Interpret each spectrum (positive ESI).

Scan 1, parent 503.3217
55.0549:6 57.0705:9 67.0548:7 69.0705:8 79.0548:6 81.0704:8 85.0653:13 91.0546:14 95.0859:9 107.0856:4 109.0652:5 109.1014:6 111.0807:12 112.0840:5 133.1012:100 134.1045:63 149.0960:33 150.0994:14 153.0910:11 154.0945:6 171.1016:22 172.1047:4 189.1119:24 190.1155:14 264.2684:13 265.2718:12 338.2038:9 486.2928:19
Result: Low-mass fragments fit 133.1012 C10H13+, 111.0807 C7H11O+, 109.1014 C8H13+, 109.0652 C7H9O+, 95.0859 C7H11+, 91.0546 C7H7+, 85.0653 C5H9O+, 81.0704 C6H9+, 79.0548 C6H7+, 69.0705 C5H9+, 67.0548 C5H7+, 57.0705 C4H9+, 55.0549 C4H7+. Energy setting: 30.

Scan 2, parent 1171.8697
306.1249:17[C9H26NO6P2+] 362.1875:31[C13H34NO6P2+] 418.2502:38[C17H42NO6P2+] 474.3129:85[C21H50NO6P2+] 530.3756:35 586.4380:100
Result: Likely formula C36H60NO3P ([2M+H]+, ion C72H121N2O6P2+). This ion alone may not settle the call. (p = 0.76). Energy setting: 30.

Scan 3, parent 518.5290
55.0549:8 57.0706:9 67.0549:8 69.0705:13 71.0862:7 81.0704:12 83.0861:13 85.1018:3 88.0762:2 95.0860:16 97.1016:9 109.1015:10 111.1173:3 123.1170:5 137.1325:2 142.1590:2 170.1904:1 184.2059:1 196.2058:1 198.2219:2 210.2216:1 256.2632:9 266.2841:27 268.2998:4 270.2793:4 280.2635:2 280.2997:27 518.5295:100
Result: Low-mass fragments fit 137.1325 C10H17+, 123.1170 C9H15+, 111.1173 C8H15+, 109.1015 C8H13+, 97.1016 C7H13+, 95.0860 C7H11+, 88.0762 C4H10NO+, 85.1018 C6H13+, 83.0861 C6H11+, 81.0704 C6H9+, 71.0862 C5H11+, 69.0705 C5H9+, 67.0549 C5H7+, 57.0706 C4H9+, 55.0549 C4H7+. Energy setting: 30.

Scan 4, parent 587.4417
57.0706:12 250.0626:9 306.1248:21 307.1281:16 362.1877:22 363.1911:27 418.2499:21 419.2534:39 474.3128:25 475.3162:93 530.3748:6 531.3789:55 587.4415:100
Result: Tentative composition C36H61NO3P+. What was isolated is the M+1 isotope of that ion. Energy setting: 30.

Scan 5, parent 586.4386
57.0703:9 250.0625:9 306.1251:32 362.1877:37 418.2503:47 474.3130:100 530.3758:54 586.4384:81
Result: Tentative composition C36H61NO3P+. Energy setting: 30.

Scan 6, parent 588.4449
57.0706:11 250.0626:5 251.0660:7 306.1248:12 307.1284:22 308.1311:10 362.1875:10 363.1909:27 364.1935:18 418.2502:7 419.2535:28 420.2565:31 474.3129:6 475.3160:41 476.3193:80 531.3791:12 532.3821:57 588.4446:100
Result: Tentative composition C36H61NO3P+. What was isolated is the M+2 isotope of that ion. Energy setting: 30.

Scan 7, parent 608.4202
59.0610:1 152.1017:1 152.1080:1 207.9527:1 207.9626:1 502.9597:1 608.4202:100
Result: Tentative composition C36H60NNaO3P+. This ion alone may not settle the call. Energy setting: 30.

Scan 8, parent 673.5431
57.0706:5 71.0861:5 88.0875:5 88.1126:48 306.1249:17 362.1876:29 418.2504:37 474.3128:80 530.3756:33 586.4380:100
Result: Low-mass fragments fit 88.1126 C5H14N+, 88.0875 C3H10N3+. Energy setting: 30.
